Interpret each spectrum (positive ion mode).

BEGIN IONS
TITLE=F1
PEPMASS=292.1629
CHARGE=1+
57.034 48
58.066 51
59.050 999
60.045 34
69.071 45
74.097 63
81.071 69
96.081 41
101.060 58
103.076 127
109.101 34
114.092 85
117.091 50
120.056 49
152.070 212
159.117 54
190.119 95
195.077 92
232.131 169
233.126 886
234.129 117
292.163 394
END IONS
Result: By mass alone: 114.092 C6H12NO+, 103.076 C5H11O2+, 101.060 C5H9O2+, 81.071 C6H9+, 59.050 C3H7O+, 58.066 C3H8N+. No confident formula. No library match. Eluted at 2.8 min.

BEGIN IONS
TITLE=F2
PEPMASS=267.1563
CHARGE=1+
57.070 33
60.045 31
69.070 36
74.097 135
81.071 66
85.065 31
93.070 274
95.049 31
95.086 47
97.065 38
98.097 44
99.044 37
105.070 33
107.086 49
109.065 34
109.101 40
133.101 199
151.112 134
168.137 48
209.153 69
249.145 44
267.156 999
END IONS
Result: By mass alone: 109.101 C8H13+, 99.044 C5H7O2+, 98.097 C6H12N+, 97.065 C6H9O+, 95.086 C7H11+, 85.065 C5H9O+, 81.071 C6H9+, 74.097 C4H12N+, 69.070 C5H9+, 60.045 C2H6NO+, 57.070 C4H9+. No confident formula. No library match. Eluted at 2.8 min.

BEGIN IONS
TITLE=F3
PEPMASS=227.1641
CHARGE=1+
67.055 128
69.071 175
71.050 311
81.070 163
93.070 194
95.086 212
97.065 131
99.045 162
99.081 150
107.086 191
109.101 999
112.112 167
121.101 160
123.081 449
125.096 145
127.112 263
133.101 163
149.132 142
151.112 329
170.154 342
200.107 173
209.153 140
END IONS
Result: Ion C13H23O3+, likely [M+H]+ of C13H22O3; structure open. Eluted at 2.8 min.
Candidates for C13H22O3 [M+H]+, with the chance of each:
  6,6-dimethyl-2,5,10-undecanetrione, CC(=O)CCCC(C)(C)C(=O)CCC(C)=O 0.19
  none of these 0.81
Peak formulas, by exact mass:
  67.055 = C5H7+ (C8H16O3 lost)
  69.071 = C5H9+ (C8H14O3 lost)
  71.050 = C4H7O+ (C9H16O2 lost)
  81.070 = C6H9+ (C7H14O3 lost)
  93.070 = C7H9+ (C6H14O3 lost)
  95.086 = C7H11+ (C6H12O3 lost)
  97.065 = C6H9O+ (C7H14O2 lost)
  99.045 = C5H7O2+ (C8H16O lost)
  99.081 = C6H11O+ (C7H12O2 lost)
  107.086 = C8H11+ (C5H12O3 lost)
  109.101 = C8H13+ (C5H10O3 lost)
  121.101 = C9H13+ (C4H10O3 lost)
  123.081 = C8H11O+ (C5H12O2 lost)
  125.096 = C8H13O+ (C5H10O2 lost)
  127.112 = C8H15O+ (C5H8O2 lost)
  133.101 = C10H13+ (C3H10O3 lost)
  149.132 = C11H17+ (C2H6O3 lost)
  151.112 = C10H15O+ (C3H8O2 lost)
  209.153 = C13H21O2+ (H2O lost)

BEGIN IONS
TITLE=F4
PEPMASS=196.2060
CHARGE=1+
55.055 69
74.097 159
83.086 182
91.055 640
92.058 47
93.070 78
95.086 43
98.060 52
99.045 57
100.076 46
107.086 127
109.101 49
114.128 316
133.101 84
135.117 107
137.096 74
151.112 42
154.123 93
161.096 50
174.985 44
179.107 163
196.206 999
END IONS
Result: Best ion formula, uncertain: C13H26N+. Eluted at 2.8 min.

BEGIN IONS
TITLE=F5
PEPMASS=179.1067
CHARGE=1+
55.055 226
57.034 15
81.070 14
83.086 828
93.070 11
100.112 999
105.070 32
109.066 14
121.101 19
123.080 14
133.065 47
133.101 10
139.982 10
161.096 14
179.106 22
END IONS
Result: Composition C11H15O2+; not identified further. Eluted at 2.8 min.
Peak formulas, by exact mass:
  55.055 = C4H7+ (C7H8O2 lost)
  83.086 = C6H11+ (C5H4O2 lost)
  133.065 = C9H9O+ (C2H6O lost)
  179.106 = precursor

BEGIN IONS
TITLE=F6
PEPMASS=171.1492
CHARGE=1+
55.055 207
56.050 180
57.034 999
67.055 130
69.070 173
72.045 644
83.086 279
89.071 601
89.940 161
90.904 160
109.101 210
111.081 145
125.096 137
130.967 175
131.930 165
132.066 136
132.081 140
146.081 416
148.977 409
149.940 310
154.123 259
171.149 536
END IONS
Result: Ion C9H19N2O+, likely [M+H]+ of C9H18N2O; structure open. Eluted at 2.8 min.
Peak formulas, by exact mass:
  55.055 = C4H7+ (C5H12N2O lost)
  56.050 = C3H6N+ (C6H13NO lost)
  57.034 = C3H5O+ (C6H14N2 lost)
  67.055 = C5H7+ (C4H12N2O lost)
  69.070 = C5H9+ (C4H10N2O lost)
  72.045 = C3H6NO+ (C6H13N lost)
  83.086 = C6H11+ (C3H8N2O lost)
  89.071 = C3H9N2O+ (C6H10 lost)
  109.101 = C8H13+ (CH6N2O lost)
  111.081 = C7H11O+ (C2H8N2 lost)
  125.096 = C8H13O+ (CH6N2 lost)
  154.123 = C9H16NO+ (NH3 lost)
  171.149 = precursor

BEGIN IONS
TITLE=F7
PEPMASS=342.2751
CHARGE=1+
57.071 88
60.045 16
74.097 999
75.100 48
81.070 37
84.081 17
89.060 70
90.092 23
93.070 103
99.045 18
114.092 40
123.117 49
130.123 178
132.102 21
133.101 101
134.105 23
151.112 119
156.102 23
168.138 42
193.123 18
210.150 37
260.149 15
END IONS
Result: Formula candidates: C18H36N3O3+ 0.50. The first would be C18H35N3O3 as [M+H]+. If C18H36N3O3+: peaks explained: 168.138 C10H18NO+, 151.112 C10H15O+, 133.101 C10H13+, 130.123 C7H16NO+, 123.117 C9H15+, 93.070 C7H9+, 74.097 C4H12N+, 57.071 C4H9+. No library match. Eluted at 2.8 min.

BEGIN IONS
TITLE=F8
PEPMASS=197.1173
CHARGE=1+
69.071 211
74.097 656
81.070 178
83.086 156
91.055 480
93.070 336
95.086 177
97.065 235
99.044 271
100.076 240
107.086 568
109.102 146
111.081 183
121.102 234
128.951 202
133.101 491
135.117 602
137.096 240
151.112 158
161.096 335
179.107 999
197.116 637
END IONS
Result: Ion C11H17O3+, likely [M+H]+ of C11H16O3; structure open. Eluted at 2.8 min.
Candidates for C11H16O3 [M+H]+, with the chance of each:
  Loliolide, CC1(C)CC(O)CC2(C)OC(=O)C=C12 0.16
  [(2Z,7E)-9-oxonona-2,7-dienyl] acetate, CC(=O)OCC=CCCCC=CC=O 0.03
  none of these 0.81
Peak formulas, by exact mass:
  69.071 = C5H9+ (C6H8O3 lost)
  81.070 = C6H9+ (C5H8O3 lost)
  83.086 = C6H11+ (C5H6O3 lost)
  91.055 = C7H7+ (C4H10O3 lost)
  93.070 = C7H9+ (C4H8O3 lost)
  95.086 = C7H11+ (C4H6O3 lost)
  97.065 = C6H9O+ (C5H8O2 lost)
  99.044 = C5H7O2+ (C6H10O lost)
  107.086 = C8H11+ (C3H6O3 lost)
  109.102 = C8H13+ (C3H4O3 lost)
  111.081 = C7H11O+ (C4H6O2 lost)
  121.102 = C9H13+ (C2H4O3 lost)
  133.101 = C10H13+ (CH2O2 + H2O lost)
  135.117 = C10H15+ (CH2O3 lost)
  137.096 = C9H13O+ (C2H4O2 lost)
  151.112 = C10H15O+ (CH2O2 lost)
  161.096 = C11H13O+ (2 H2O lost)
  179.107 = C11H15O2+ (H2O lost)
  197.116 = precursor

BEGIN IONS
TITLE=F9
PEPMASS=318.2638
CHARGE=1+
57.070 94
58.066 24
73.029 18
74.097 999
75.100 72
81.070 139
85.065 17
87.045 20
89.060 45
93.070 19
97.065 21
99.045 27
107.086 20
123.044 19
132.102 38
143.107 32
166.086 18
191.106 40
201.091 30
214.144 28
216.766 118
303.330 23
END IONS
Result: Formula candidates: C17H36NO4+ 0.67. If C17H36NO4+: main product ions: 81.070 C6H9+, 57.070 C4H9+. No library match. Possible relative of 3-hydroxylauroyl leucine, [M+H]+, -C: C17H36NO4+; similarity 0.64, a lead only. Eluted at 2.8 min.

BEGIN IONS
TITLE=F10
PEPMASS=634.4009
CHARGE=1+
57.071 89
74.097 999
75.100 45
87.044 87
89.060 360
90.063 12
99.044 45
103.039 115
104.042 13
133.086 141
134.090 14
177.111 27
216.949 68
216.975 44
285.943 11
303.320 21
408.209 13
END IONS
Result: Best ion formula, uncertain: C28H60NO14+. Another ion of the same compound would help confirm this. Eluted at 2.8 min.
Peak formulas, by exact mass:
  57.071 = C4H9+
  74.097 = C4H12N+
  87.044 = C4H7O2+
  89.060 = C4H9O2+
  99.044 = C5H7O2+
  103.039 = C4H7O3+
  133.086 = C6H13O3+

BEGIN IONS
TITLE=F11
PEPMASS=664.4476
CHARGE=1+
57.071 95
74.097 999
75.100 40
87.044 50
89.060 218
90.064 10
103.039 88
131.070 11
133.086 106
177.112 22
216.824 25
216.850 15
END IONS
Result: By mass alone: 133.086 C6H13O3+, 103.039 C4H7O3+, 89.060 C4H9O2+, 87.044 C4H7O2+, 74.097 C4H12N+, 57.071 C4H9+. Possible markers: 89.060 (polyethylene glycol unit). No confident formula. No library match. Eluted at 2.9 min.

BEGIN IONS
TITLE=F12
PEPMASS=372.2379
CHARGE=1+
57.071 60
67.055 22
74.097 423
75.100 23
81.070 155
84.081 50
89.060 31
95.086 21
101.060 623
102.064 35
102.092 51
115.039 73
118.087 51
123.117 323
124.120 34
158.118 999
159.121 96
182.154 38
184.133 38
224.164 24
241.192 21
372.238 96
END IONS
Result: Best ion formula, uncertain: C19H34NO6+. A better scan would help confirm this. Eluted at 2.9 min.
Peak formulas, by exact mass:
  57.071 = C4H9+
  74.097 = C4H12N+
  81.070 = C6H9+
  84.081 = C5H10N+
  101.060 = C5H9O2+
  102.092 = C5H12NO+
  115.039 = C5H7O3+
  118.087 = C5H12NO2+
  123.117 = C9H15+
  158.118 = C8H16NO2+
  372.238 = precursor

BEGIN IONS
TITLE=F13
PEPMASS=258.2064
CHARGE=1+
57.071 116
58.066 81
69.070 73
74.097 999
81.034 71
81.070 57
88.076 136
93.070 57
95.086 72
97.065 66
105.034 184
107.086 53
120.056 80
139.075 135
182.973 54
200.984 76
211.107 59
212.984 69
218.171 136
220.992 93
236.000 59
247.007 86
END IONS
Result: Ion C14H28NO3+, likely [M+H]+ of C14H27NO3; structure open. Eluted at 3.0 min.
Peak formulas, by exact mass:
  57.071 = C4H9+
  58.066 = C3H8N+
  69.070 = C5H9+ (C9H19NO3 lost)
  74.097 = C4H12N+ (C10H16O3 lost)
  81.034 = C5H5O+ (C9H23NO2 lost)
  81.070 = C6H9+ (C8H19NO3 lost)
  88.076 = C4H10NO+ (C10H18O2 lost)
  93.070 = C7H9+ (C7H19NO3 lost)
  95.086 = C7H11+ (C7H17NO3 lost)
  97.065 = C6H9O+ (C8H19NO2 lost)
  105.034 = C7H5O+ (C7H23NO2 lost)
  107.086 = C8H11+ (C6H17NO3 lost)
  139.075 = C8H11O2+ (C6H17NO lost)

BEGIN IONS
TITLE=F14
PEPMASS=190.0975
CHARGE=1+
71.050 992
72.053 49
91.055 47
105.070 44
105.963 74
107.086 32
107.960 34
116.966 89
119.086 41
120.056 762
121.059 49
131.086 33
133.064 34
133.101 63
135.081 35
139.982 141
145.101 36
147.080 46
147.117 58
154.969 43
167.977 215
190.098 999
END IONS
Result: Ion C10H12N3O+, likely [M+H]+ of C10H11N3O; structure open. Eluted at 3.0 min.
Peak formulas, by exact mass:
  71.050 = C4H7O+ (C6H5N3 lost)
  91.055 = C7H7+ (C3H5N3O lost)
  105.070 = C8H9+ (C2H3N3O lost)
  119.086 = C9H11+ (CHN3O lost)
  120.056 = C6H6N3+ (C4H6O lost)
  190.098 = precursor

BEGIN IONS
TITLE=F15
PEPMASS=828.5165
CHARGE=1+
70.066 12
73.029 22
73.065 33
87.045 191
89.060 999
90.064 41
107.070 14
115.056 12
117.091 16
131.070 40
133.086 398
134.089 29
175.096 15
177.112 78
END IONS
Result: Likely OCCOCCOCCOCCOCCOCCOCCOCCOCCOCCOCCOCCOCCOCCOCCOCCOCCOCCO (C36H74O19, [M+NH4]+). Eluted at 3.0 min.
Candidates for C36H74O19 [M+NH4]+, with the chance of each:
  OCCOCCOCCOCCOCCOCCOCCOCCOCCOCCOCCOCCOCCOCCOCCOCCOCCOCCO 0.70
  none of these 0.30
Peak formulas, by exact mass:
  87.045 = C4H7O2+
  89.060 = C4H9O2+ (*CCOCCO)
  133.086 = C6H13O3+ (*CCOCCOCCO)
  177.112 = C8H17O4+ (*CCOCCOCCOCCO)

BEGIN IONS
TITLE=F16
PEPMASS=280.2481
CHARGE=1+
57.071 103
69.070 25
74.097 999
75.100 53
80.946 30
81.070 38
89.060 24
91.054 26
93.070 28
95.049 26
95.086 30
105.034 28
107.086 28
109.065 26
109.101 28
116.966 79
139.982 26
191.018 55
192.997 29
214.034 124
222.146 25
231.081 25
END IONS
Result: Best ion formula, uncertain: C14H34NO4+. Eluted at 3.0 min.
Peak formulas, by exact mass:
  57.071 = C4H9+
  74.097 = C4H12N+

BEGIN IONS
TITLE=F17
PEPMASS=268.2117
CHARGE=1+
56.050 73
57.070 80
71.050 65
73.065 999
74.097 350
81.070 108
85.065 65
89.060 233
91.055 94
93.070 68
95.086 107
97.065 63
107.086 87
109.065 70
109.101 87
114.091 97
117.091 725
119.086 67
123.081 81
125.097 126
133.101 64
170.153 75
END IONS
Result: By mass alone: 107.086 C8H11+, 95.086 C7H11+, 81.070 C6H9+, 74.097 C4H12N+, 57.070 C4H9+, 56.050 C3H6N+. No confident formula. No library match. Eluted at 3.1 min.

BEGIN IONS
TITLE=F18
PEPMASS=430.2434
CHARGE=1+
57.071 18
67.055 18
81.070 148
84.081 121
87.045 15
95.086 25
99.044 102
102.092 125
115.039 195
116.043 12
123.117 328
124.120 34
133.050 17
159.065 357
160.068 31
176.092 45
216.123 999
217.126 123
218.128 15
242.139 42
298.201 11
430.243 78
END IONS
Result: Likely COC(=O)CCC(=O)OCCN1C(C)(C)CC(OC(=O)CCC(=O)OC)CC1(C)C (C21H35NO8, [M+H]+). Class: Carboxylic acids and derivatives. Eluted at 3.1 min.
Candidates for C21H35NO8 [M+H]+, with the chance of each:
  COC(=O)CCC(=O)OCCN1C(C)(C)CC(OC(=O)CCC(=O)OC)CC1(C)C 0.78
  none of these 0.22
Peak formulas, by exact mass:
  81.070 = C6H9+
  84.081 = C5H10N+ tetrahydropyridinium (piperidine type)
  99.044 = C5H7O2+
  102.092 = C5H12NO+
  115.039 = C5H7O3+ (*C(=O)CCC(=O)OC)
  123.117 = C9H15+
  159.065 = C7H11O4+ (*CCOC(=O)CCC(=O)OC)
  176.092 = C7H14NO4+
  216.123 = C10H18NO4+
  242.139 = C12H20NO4+ (C9H16O4 lost)
  430.243 = precursor

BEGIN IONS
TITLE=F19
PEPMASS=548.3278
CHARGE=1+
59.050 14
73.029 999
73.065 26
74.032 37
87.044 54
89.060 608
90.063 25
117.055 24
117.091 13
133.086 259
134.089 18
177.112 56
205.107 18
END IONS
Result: Ion C23H50NO13+, likely [M+NH4]+ of C23H46O13; structure open. Class: Carboxylic acids and derivatives. Eluted at 3.1 min.
Candidates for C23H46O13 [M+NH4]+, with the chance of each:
  O=COCCOCCOCCOCCOCCOCCOCCOCCOCCOCCOCCO (in silico) 0.20
  none of these 0.80
Peak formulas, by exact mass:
  73.029 = C3H5O2+
  87.044 = C4H7O2+
  89.060 = C4H9O2+
  133.086 = C6H13O3+
  177.112 = C8H17O4+

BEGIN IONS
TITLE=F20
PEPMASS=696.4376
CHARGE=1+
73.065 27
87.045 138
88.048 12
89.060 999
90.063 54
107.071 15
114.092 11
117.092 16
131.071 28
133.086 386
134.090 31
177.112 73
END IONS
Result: Likely HO-PEG15-OH, OCCOCCOCCOCCOCCOCCOCCOCCOCCOCCOCCOCCOCCOCCOCCO (C30H62O16, [M+NH4]+). Eluted at 3.1 min.
Candidates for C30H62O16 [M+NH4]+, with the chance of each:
  HO-PEG15-OH, OCCOCCOCCOCCOCCOCCOCCOCCOCCOCCOCCOCCOCCOCCOCCO 0.89
  none of these 0.11
Peak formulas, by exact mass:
  87.045 = C4H7O2+
  89.060 = C4H9O2+ (*CCOCCO)
  133.086 = C6H13O3+ (*CCOCCOCCO)
  177.112 = C8H17O4+ (*CCOCCOCCOCCO)

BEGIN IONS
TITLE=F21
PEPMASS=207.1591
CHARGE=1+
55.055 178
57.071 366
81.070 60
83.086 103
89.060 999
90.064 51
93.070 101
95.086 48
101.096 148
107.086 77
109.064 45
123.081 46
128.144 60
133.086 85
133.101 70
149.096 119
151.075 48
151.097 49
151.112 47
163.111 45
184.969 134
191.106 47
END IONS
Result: Likely Triethylene glycol monobutyl ether, CCCCOCCOCCOCCO (C10H22O4, [M+H]+). Class: Organooxygen compounds. Eluted at 3.1 min.
Candidates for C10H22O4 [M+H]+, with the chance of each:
  Triethylene glycol monobutyl ether, CCCCOCCOCCOCCO 0.83
  none of these 0.17
Peak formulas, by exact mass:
  55.055 = C4H7+ (C6H16O4 lost)
  57.071 = C4H9+ (*CCCC)
  81.070 = C6H9+ (C4H14O4 lost)
  83.086 = C6H11+ (C4H12O4 lost)
  89.060 = C4H9O2+ (*CCOCCO)
  93.070 = C7H9+ (C3H14O4 lost)
  95.086 = C7H11+ (C3H12O4 lost)
  101.096 = C6H13O+ (*CCOCCCC)
  107.086 = C8H11+ (C2H12O4 lost)
  109.064 = C7H9O+ (C3H14O3 lost)
  123.081 = C8H11O+ (C2H12O3 lost)
  133.086 = C6H13O3+ (*CCOCCOCCO)
  151.097 = C6H15O4+ (*OCCOCCOCCO)

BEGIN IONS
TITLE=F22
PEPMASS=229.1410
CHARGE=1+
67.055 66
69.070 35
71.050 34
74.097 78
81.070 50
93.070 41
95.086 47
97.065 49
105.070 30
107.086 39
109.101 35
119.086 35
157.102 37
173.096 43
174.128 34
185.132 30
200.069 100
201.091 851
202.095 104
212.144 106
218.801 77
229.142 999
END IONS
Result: Composition C10H22NaO4+; not identified further. Another ion of the same compound would help confirm this. Eluted at 3.1 min.

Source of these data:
Source given for the study: environmental samples
MS platform: Q Exactive HF
Study design: Non-targeted LC-MS/MS profiling of the soil metabolome from a forest, sampled. The runs are soil samples with blanks and pooled QC; no treatment groups are defined.
Preparation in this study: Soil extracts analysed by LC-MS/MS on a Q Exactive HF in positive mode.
Setting: forest
Method: positive mode LC-MS/MS, Q Exactive HF
Material: forest soil
Project: Tuebingen Forest Soil Meta-Metabolome
